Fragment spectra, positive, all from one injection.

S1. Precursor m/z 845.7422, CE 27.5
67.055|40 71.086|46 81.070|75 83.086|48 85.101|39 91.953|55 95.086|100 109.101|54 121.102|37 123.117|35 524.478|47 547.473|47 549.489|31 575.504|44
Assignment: Tentative composition C53H98NO6+. Observed at 20.2 min.

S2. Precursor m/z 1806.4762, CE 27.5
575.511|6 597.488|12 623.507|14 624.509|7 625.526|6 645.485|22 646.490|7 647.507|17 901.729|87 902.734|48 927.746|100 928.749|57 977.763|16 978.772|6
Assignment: Tentative composition C118H197O12+. Another ion of the same compound would help confirm this. Much of the strong signal is not assigned to this ion. Observed at 20.2 min.

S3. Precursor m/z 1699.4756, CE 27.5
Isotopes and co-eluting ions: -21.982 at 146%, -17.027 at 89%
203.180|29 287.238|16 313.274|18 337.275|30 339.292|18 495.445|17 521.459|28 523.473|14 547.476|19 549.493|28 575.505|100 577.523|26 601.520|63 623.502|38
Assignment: Tentative composition C108H196NO12+. Another ion of the same compound would help confirm this. Much of the strong signal is not assigned to this ion. Observed at 20.3 min.

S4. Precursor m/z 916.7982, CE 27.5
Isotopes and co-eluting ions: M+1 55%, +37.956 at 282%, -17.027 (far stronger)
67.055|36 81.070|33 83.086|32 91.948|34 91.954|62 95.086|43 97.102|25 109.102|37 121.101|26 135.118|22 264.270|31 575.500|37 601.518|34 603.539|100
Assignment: Tentative composition C57H106NO7+. Another ion of the same compound would help confirm this. Estimated probability 0.56. Observed at 20.3 min.
Annotated peaks: 603.539 = C39H71O4+ | 601.518 = C39H69O4+ | 264.270 = C18H34N+ | 135.118 = C10H15+ | 121.101 = C9H13+ | 109.102 = C8H13+ | 97.102 = C7H13+ | 95.086 = C7H11+ | 83.086 = C6H11+ | 81.070 = C6H9+ | 67.055 = C5H7+

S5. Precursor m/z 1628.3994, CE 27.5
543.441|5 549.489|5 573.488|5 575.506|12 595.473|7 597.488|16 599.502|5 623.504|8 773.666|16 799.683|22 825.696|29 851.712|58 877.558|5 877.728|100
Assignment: Composition C102H188NaO12+; not identified further. Another ion of the same compound would help confirm this. Much of the strong signal is not assigned to this ion. Observed at 20.3 min.

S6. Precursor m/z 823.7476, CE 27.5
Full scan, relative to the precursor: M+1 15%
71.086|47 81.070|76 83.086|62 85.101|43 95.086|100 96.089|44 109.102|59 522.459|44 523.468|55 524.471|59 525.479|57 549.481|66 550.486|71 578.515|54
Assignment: Tentative composition C50H99N2O6+. Another ion of the same compound would help confirm this. Estimated probability 0.84. Observed at 20.3 min.
Annotated peaks: 578.515 = C36H68NO4+ | 550.486 = C34H64NO4+ | 549.481 = C30H65N2O6+ | 524.471 = C32H62NO4+ | 109.102 = C8H13+ | 95.086 = C7H11+ | 85.101 = C6H13+ | 83.086 = C6H11+ | 81.070 = C6H9+ | 71.086 = C5H11+

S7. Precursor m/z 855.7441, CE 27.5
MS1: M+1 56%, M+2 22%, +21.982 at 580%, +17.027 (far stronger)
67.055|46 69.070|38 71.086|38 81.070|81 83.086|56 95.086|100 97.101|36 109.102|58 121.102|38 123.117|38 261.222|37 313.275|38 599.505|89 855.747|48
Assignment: Tentative composition C55H99O6+. Observed at 20.3 min.
Annotated peaks: 855.747 = C55H99O6+ precursor | 599.505 = C39H67O4+ | 313.275 = C19H37O3+ | 261.222 = C18H29O+ | 123.117 = C9H15+ | 121.102 = C9H13+ | 109.102 = C8H13+ | 97.101 = C7H13+ | 95.086 = C7H11+ | 83.086 = C6H11+ | 81.070 = C6H9+ | 71.086 = C5H11+ | 69.070 = C5H9+ | 67.055 = C5H7+

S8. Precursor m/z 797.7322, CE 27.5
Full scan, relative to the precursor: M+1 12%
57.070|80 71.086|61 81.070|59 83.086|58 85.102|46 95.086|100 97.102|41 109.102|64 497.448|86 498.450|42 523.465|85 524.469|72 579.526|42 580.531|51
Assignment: Low-mass fragments fit 109.102 C8H13+, 97.102 C7H13+, 95.086 C7H11+, 85.102 C6H13+, 83.086 C6H11+, 81.070 C6H9+, 71.086 C5H11+, 57.070 C4H9+. Observed at 20.3 min.

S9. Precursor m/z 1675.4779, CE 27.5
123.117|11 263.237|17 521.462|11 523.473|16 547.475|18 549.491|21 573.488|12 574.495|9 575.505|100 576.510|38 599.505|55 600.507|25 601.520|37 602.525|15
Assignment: Composition C106H196NO12+; not identified further. Another ion of the same compound would help confirm this. Much of the strong signal is not assigned to this ion. Observed at 20.4 min.

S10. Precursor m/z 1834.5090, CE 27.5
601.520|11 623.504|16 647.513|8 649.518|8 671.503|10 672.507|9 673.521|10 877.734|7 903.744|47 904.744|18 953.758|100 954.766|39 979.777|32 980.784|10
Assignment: Tentative composition C120H201O12+. Another ion of the same compound would help confirm this. Much of the strong signal is not assigned to this ion. Observed at 20.4 min.

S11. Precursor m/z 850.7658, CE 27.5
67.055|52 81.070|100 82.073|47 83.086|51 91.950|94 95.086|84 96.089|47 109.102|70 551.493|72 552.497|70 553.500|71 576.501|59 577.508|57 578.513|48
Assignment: Low-mass fragments fit 109.102 C8H13+, 95.086 C7H11+, 83.086 C6H11+, 81.070 C6H9+, 67.055 C5H7+. Observed at 20.4 min.

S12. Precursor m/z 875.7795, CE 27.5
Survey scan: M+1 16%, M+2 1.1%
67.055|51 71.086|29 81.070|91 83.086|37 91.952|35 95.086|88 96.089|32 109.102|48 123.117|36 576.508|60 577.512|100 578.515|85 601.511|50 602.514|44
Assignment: Tentative composition C54H103N2O6+. Another ion of the same compound would help confirm this. Estimated probability 0.79. Observed at 20.4 min.
Annotated peaks: 602.514 = C38H68NO4+ | 578.515 = C36H68NO4+ | 123.117 = C9H15+ | 109.102 = C8H13+ | 95.086 = C7H11+ | 83.086 = C6H11+ | 81.070 = C6H9+ | 71.086 = C5H11+ | 67.055 = C5H7+

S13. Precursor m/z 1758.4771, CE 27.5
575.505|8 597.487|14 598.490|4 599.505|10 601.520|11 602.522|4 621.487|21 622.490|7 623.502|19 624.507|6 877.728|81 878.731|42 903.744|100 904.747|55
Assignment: Tentative composition C114H197O12+. Another ion of the same compound would help confirm this. Much of the strong signal is not assigned to this ion. Observed at 20.4 min.

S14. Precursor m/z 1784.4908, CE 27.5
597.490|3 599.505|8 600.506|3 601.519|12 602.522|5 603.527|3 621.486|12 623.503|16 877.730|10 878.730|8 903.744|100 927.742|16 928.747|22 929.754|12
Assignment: Composition C114H200NaO12+; not identified further. Another ion of the same compound would help confirm this. Much of the strong signal is not assigned to this ion. Observed at 20.4 min.

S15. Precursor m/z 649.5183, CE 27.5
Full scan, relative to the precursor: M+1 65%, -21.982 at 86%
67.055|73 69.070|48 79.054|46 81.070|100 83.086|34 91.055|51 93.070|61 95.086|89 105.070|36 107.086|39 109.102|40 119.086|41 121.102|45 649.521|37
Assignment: C43H69O4+; most likely C43H70O5 as [M+H-H2O]+. No structure assigned. Class: Glycerolipids. Estimated probability 0.88. Observed at 20.4 min.
Annotated peaks: 649.521 = C43H69O4+ precursor | 121.102 = C9H13+ | 119.086 = C9H11+ | 109.102 = C8H13+ | 107.086 = C8H11+ | 105.070 = C8H9+ | 95.086 = C7H11+ | 93.070 = C7H9+ | 91.055 = C7H7+ | 83.086 = C6H11+ | 81.070 = C6H9+ | 79.054 = C6H7+ | 69.070 = C5H9+ | 67.055 = C5H7+

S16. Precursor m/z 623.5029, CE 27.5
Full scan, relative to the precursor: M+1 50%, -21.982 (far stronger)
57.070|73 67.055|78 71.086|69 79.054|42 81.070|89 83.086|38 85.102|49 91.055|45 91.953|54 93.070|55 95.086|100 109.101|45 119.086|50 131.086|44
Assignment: Tentative composition C41H67O4+. Observed at 20.4 min.
Annotated peaks: 131.086 = C10H11+ | 119.086 = C9H11+ | 109.101 = C8H13+ | 95.086 = C7H11+ | 93.070 = C7H9+ | 91.055 = C7H7+ | 85.102 = C6H13+ | 83.086 = C6H11+ | 81.070 = C6H9+ | 79.054 = C6H7+ | 71.086 = C5H11+ | 67.055 = C5H7+ | 57.070 = C4H9+

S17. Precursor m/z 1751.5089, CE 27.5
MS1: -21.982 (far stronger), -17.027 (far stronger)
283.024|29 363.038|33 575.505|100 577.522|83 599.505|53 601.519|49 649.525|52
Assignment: Composition C112H200NO12+; not identified further. Another ion of the same compound would help confirm this. Much of the strong signal is not assigned to this ion. Observed at 20.4 min.

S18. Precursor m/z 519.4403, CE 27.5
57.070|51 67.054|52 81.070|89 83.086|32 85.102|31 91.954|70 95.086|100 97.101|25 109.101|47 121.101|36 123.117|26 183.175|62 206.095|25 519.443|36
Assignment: Tentative composition C33H59O4+. Observed at 20.4 min.
Annotated peaks: 519.443 = C33H59O4+ precursor | 183.175 = C12H23O+ | 123.117 = C9H15+ | 121.101 = C9H13+ | 109.101 = C8H13+ | 97.101 = C7H13+ | 95.086 = C7H11+ | 85.102 = C6H13+ | 83.086 = C6H11+ | 81.070 = C6H9+ | 67.054 = C5H7+ | 57.070 = C4H9+

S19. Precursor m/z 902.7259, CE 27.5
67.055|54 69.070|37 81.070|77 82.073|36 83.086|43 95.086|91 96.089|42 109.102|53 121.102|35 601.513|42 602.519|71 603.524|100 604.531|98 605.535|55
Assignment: Low-mass fragments fit 121.102 C9H13+, 109.102 C8H13+, 95.086 C7H11+, 83.086 C6H11+, 81.070 C6H9+, 69.070 C5H9+, 67.055 C5H7+. The spectrum may be mixed. Observed at 20.4 min.

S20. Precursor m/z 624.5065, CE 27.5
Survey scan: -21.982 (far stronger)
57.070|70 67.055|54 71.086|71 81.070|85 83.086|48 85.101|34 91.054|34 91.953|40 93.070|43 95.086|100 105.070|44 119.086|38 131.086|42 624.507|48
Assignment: Tentative composition C41H67O4+. Observed at 20.4 min.

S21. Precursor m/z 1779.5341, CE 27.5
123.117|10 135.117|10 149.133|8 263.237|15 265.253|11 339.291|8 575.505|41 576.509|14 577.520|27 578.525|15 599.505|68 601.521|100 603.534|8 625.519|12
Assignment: Composition C114H204NO12+; not identified further. Another ion of the same compound would help confirm this. Much of the strong signal is not assigned to this ion. Observed at 20.5 min.

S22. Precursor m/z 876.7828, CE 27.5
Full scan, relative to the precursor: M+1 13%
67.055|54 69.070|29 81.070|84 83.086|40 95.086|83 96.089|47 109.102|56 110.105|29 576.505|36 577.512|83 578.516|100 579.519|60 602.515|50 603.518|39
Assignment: Low-mass fragments fit 109.102 C8H13+, 95.086 C7H11+, 83.086 C6H11+, 81.070 C6H9+, 69.070 C5H9+, 67.055 C5H7+. Observed at 20.5 min.

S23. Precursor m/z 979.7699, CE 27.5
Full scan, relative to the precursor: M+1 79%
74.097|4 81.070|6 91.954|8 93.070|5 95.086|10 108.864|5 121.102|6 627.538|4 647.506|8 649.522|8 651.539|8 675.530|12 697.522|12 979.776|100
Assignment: Tentative composition C63H104NaO6+. Observed at 20.5 min.
Annotated peaks: 979.776 = C63H104NaO6+ precursor | 675.530 = C43H72NaO4+ | 121.102 = C9H13+ | 95.086 = C7H11+ | 93.070 = C7H9+ | 81.070 = C6H9+

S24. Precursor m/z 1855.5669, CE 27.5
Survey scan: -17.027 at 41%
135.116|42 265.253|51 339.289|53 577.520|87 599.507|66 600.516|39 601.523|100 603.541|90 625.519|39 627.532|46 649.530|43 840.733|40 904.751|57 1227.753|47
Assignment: Composition C120H208NO12+; not identified further. Another ion of the same compound would help confirm this. Much of the strong signal is not assigned to this ion. Observed at 20.5 min.

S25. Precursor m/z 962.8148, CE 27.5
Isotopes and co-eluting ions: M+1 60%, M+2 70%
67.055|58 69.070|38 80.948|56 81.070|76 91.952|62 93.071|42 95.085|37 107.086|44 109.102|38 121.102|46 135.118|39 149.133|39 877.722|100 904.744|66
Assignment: Tentative composition C62H108NO6+. Estimated probability 0.77. Observed at 20.5 min.
Annotated peaks: 904.744 = C58H98NO6+ (C4H10 lost) | 149.133 = C11H17+ | 135.118 = C10H15+ | 121.102 = C9H13+ | 109.102 = C8H13+ | 107.086 = C8H11+ | 95.085 = C7H11+ | 93.071 = C7H9+ | 81.070 = C6H9+ | 69.070 = C5H9+ | 67.055 = C5H7+

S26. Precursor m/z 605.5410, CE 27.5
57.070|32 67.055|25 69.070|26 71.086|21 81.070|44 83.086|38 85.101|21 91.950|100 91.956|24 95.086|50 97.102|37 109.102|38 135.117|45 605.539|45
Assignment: Tentative composition C39H71O4+. The selected precursor is its M+2 isotope peak. Estimated probability 0.77. Observed at 20.5 min.

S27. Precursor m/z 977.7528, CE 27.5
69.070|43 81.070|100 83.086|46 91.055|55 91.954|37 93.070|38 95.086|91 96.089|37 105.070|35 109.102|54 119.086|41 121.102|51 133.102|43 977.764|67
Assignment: Tentative composition C63H102NaO6+. The spectrum may be mixed. Observed at 20.5 min.
Annotated peaks: 977.764 = C63H102NaO6+ precursor | 133.102 = C10H13+ | 121.102 = C9H13+ | 119.086 = C9H11+ | 109.102 = C8H13+ | 105.070 = C8H9+ | 95.086 = C7H11+ | 93.070 = C7H9+ | 91.055 = C7H7+ | 83.086 = C6H11+ | 81.070 = C6H9+ | 69.070 = C5H9+

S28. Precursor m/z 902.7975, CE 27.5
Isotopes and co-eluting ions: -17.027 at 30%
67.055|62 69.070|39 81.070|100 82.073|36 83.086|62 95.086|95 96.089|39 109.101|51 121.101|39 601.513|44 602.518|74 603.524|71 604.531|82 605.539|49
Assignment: Low-mass fragments fit 121.101 C9H13+, 109.101 C8H13+, 95.086 C7H11+, 83.086 C6H11+, 81.070 C6H9+, 69.070 C5H9+, 67.055 C5H7+. Observed at 20.5 min.

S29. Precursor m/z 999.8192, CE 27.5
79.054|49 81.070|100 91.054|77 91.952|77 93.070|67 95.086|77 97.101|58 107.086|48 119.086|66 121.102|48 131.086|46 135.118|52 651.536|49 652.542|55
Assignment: Composition C65H108NO6+; not identified further. Class: Glycerolipids. The selected precursor is its M+1 isotope peak. Estimated probability 0.96. Observed at 20.5 min.

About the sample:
Instrument: Thermo Q Exactive Orbitrap
Study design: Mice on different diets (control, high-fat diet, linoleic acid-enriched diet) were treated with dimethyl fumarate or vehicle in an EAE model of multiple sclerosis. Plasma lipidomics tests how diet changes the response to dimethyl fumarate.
Run type: pooled QC
Run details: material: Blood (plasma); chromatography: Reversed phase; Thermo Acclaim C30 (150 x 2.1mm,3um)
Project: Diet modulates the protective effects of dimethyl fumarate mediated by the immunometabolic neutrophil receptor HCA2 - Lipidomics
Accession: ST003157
